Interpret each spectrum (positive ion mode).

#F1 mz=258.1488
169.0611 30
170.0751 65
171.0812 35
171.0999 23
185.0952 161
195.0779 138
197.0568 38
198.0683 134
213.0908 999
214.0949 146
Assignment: Candidate ion formulas, none certain: C16H20NO2+ (score 0.87, explains 40%). The first would be C16H19NO2 as [M+H]+. Assuming C16H20NO2+: main product ions: 213.0908 C14H13O2+, 185.0952 C13H13O+. Mass differences fit C2H7N to 213.0908. RT = 3.1 min

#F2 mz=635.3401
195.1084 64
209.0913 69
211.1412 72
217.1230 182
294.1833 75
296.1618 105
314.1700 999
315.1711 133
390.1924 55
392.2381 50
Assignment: C30H47N6O9+; most likely C30H46N6O9 as [M+H]+. No structure assigned. This scan alone may not settle the call. Confidence 0.85. RT = 3.1 min.
Annotated peaks: 195.1084: C5H15N4O4+; 209.0913: C10H13N2O3+; 217.1230: C14H17O2+; 314.1700: C14H24N3O5+; 390.1924: C21H28NO6+
Structure candidates for C30H46N6O9 [M+H]+, most likely first: 11% CC(C)CC(NC(=O)C1CCCN1C(=O)C1CCC(=O)N1)C(=O)N1CCCC1C(=O)N1CCCC1C(=O)NC(C(=O)O)C(C)O (in silico); 89% other

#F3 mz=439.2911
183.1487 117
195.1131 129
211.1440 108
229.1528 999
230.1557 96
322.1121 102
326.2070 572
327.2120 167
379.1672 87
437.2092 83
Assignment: C22H39N4O5+; most likely C22H38N4O5 as [M+H]+. No structure assigned. RT = 3.2 min

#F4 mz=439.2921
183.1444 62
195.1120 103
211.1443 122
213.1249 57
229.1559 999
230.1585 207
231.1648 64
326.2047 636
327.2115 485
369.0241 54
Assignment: Ion formula probably C22H39N4O5+. This scan alone may not settle the call. RT = 3.3 min

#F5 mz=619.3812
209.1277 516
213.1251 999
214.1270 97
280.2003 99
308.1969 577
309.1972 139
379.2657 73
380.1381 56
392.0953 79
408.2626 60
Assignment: C31H51N6O7+; most likely C31H50N6O7 as [M+H]+. No structure assigned. Confidence 0.80. RT = 3.3 min.
Annotated peaks: 209.1277: C11H17N2O2+; 213.1251: C13H15N3+•; 308.1969: C16H26N3O3+; 309.1972: C20H25N2O+; 379.2657: C15H35N6O5+

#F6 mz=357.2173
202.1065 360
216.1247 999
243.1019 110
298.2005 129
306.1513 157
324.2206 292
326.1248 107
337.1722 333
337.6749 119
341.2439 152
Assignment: Ion formula probably C21H29N2O3+. RT = 3.5 min

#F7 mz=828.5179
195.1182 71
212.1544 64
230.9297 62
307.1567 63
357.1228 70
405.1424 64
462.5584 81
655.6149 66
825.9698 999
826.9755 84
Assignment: Ion formula probably C36H78NO19+. This scan alone may not settle the call. Much of the strong signal is not assigned to this ion. RT = 3.7 min

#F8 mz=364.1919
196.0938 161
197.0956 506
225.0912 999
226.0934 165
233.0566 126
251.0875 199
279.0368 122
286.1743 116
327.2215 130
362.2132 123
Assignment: Ion formula probably C23H26NO3+. This scan alone may not settle the call. RT = 3.8 min

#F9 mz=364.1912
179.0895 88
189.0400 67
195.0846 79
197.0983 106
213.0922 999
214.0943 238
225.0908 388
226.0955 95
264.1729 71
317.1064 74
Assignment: Ion formula probably C23H26NO3+. This scan alone may not settle the call. RT = 3.8 min

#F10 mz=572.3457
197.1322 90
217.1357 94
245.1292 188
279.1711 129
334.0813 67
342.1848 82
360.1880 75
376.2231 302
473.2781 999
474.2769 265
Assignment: Ion formula probably C30H46N5O6+. This scan alone may not settle the call. Confidence 0.68. RT = 3.9 min.
Annotated peaks: 197.1322: C15H17+; 245.1292: C14H17N2O2+; 279.1711: C15H23N2O3+; 360.1880: C14H26N5O6+; 376.2231: C20H30N3O4+; 474.2769: C29H36N3O3+ loss of CH10N2O3

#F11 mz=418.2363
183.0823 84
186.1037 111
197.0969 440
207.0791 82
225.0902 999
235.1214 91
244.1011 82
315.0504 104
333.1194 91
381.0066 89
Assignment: Ion formula probably C27H32NO3+. Confidence 0.57. RT = 4.4 min.
Annotated peaks: 186.1037: C13H14O+•; 197.0969: C14H13O+; 225.0902: C15H13O2+

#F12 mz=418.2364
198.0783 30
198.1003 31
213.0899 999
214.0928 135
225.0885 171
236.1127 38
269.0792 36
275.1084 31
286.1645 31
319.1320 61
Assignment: Ion formula probably C27H32NO3+. Confidence 0.81. RT = 4.4 min.
Annotated peaks: 213.0899: C14H13O2+; 319.1320: C21H19O3+ loss of C6H13N

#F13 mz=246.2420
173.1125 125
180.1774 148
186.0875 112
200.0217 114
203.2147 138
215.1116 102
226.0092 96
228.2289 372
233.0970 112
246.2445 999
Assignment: Ion formula probably C14H32NO2+. This scan alone may not settle the call. RT = 4.6 min

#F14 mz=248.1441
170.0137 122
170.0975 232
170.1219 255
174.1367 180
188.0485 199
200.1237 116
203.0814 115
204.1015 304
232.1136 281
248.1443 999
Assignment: Ion formula probably C18H18N+. This scan alone may not settle the call. RT = 4.8 min

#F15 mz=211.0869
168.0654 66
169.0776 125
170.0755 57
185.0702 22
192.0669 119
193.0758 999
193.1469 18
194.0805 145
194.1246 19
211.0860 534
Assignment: [M+H]+ of C13H10N2O; best candidate, uncertain: 1-acetyl beta carboline, CC(=O)c1nccc2c1[nH]c1ccccc12. This scan alone may not settle the call. Confidence 0.63. RT = 4.8 min.
Annotated peaks: 193.0758: C13H9N2+ loss of H2O; 211.0860: C13H11N2O+ precursor
Structure candidates for C13H10N2O [M+H]+, most likely first: 63% 1-acetyl beta carboline, CC(=O)c1nccc2c1[nH]c1ccccc12; 6% 1-perimidin-4-ylideneethanol, CC(O)=c1ccc2cccc3ncnc1c23; 31% other

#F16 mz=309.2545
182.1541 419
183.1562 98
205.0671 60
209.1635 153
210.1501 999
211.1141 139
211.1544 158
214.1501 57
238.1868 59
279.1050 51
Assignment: Ion formula probably C18H33N2O2+. RT = 4.8 min

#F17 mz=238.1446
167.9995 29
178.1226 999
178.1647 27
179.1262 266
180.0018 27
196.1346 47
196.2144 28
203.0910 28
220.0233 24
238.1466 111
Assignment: Ion formula probably C13H20NO3+. This scan alone may not settle the call. Confidence 0.85. RT = 4.9 min.
Annotated peaks: 178.1226: C11H16NO+ loss of C2H4O2

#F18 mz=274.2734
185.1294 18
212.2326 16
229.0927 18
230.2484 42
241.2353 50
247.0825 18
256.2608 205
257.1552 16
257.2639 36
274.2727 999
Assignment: Ion formula probably C16H36NO2+. RT = 5.3 min

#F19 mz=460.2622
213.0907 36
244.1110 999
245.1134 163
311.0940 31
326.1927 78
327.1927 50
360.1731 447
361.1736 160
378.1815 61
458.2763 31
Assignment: Unassigned. RT = 5.5 min

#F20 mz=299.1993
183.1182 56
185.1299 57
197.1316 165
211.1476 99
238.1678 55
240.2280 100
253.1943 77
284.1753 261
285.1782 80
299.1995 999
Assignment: Ion formula C20H27O2+; adduct and structure open. This scan alone may not settle the call. RT = 5.5 min

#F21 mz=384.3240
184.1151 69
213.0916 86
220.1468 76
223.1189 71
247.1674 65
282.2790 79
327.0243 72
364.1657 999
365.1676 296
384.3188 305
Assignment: Ion formula probably C26H42NO+. This scan alone may not settle the call. Much of the strong signal is not assigned to this ion. RT = 5.6 min

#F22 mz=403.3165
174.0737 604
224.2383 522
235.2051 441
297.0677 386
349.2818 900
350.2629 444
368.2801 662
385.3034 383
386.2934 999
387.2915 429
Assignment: Ion formula probably C21H43N2O5+. RT = 5.6 min

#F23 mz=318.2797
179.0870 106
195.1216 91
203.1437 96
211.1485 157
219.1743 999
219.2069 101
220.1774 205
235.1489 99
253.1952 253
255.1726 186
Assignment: Ion formula probably C21H36NO+. RT = 5.7 min

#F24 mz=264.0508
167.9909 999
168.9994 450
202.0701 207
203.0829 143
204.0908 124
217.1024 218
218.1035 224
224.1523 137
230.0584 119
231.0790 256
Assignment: Ion formula C13H14NOS2+; adduct and structure open. This scan alone may not settle the call. RT = 6.0 min

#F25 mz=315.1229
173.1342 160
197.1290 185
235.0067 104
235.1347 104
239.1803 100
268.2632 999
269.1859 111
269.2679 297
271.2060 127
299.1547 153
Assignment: Ion formula probably C18H19O5+. This scan alone may not settle the call. Much of the strong signal is not assigned to this ion. RT = 6.1 min

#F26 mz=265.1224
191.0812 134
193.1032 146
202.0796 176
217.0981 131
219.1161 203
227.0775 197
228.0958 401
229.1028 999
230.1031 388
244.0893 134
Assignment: Ion formula probably C18H17O2+. RT = 6.2 min

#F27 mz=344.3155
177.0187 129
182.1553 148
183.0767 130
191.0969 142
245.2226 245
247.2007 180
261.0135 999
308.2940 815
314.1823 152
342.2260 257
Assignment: Ion formula C20H42NO3+; adduct and structure open. Much of the strong signal is not assigned to this ion. RT = 6.2 min

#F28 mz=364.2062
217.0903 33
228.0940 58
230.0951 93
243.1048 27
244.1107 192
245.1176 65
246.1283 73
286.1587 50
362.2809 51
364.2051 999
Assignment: Ion formula probably C27H26N+. Confidence 0.59. RT = 6.3 min.
Annotated peaks: 228.0940: C18H12+•; 230.0951: C17H12N+; 243.1048: C18H13N+•; 244.1107: C18H14N+; 246.1283: C18H16N+; 286.1587: C21H20N+ loss of C6H6; 364.2051: C27H26N+ precursor
Structure candidates for C27H25N [M+H]+, most likely first: 20% 2-[3-[3-(4-phenylbutyl)phenyl]phenyl]pyridine, c1ccc(CCCCc2cccc(-c3cccc(-c4ccccn4)c3)c2)cc1; 10% C=CCC=CC1=C(C)C(c2ccccc2)(c2ccccc2)c2c(N)cccc21; 70% other

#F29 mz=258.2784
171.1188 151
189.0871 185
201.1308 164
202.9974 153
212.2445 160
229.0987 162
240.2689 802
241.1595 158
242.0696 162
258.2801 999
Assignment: Ion formula probably C16H36NO+. Much of the strong signal is not assigned to this ion. RT = 6.3 min

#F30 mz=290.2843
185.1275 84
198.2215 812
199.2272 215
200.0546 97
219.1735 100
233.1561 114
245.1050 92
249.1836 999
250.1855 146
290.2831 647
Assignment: Ion formula probably C20H36N+. Much of the strong signal is not assigned to this ion. RT = 6.4 min

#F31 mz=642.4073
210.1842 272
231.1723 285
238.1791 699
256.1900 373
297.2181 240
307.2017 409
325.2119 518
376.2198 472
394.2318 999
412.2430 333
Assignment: Tentatively Stephensiolide D, CCCCCCCCCC(=O)NC1C(=O)NC(CO)C(=O)NC(CO)C(=O)NC(C(C)C)C(=O)NC(C(C)CC)C(=O)OC1C or a related isomer (C31H55N5O9, [M+H]+). Confidence 0.51. RT = 6.4 min.
Annotated peaks: 210.1842: C13H24NO+; 231.1723: C14H21N3+•; 238.1791: C14H24NO2+; 256.1900: C14H26NO3+; 297.2181: C16H29N2O3+; 307.2017: C17H27N2O3+; 325.2119: C17H29N2O4+; 394.2318: C20H32N3O5+; 412.2430: C20H34N3O6+
Structure candidates for C31H55N5O9 [M+H]+, most likely first: 35% Stephensiolide D, CCCCCCCCCC(=O)NC1C(=O)NC(CO)C(=O)NC(CO)C(=O)NC(C(C)C)C(=O)NC(C(C)CC)C(=O)OC1C; 65% other

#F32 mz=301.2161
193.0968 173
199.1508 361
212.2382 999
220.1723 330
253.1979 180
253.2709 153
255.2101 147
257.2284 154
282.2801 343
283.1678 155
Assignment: Ion formula probably C20H29O2+. Much of the strong signal is not assigned to this ion. RT = 6.4 min

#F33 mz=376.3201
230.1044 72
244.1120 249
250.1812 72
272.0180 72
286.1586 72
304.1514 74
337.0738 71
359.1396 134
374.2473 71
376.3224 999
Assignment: Ion formula probably C24H42NO2+. RT = 6.4 min

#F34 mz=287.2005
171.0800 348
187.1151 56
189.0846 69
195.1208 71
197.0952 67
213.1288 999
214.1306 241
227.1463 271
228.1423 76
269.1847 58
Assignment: Ion formula probably C19H27O2+. This scan alone may not settle the call. RT = 6.4 min

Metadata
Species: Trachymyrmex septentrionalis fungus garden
MS platform: maXis
Study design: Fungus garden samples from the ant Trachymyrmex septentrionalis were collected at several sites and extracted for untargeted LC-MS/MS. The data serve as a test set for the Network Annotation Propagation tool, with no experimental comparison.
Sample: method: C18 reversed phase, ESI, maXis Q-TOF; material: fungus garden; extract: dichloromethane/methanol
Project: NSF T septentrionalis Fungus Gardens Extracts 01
